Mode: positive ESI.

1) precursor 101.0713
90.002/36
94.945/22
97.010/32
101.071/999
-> Tentative composition C4H9N2O+. A better scan would help confirm this. Observed at 13.6 min.

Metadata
Organism or sample type: Citrus sinensis
Mass spectrometer: maXis 4G
Preparation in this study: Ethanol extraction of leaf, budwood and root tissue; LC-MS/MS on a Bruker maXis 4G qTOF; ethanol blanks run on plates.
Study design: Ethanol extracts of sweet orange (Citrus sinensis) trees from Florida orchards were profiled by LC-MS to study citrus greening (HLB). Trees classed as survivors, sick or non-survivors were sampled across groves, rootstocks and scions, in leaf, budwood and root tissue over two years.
Run details: genotype: rootstock 897 (Cleo x Flying Dragon Trifoliate); setting: orchard grove; disease rating: 2; strain: Ruby Red scion; extract: ethanol; material: Roots; health: Survivor
Project: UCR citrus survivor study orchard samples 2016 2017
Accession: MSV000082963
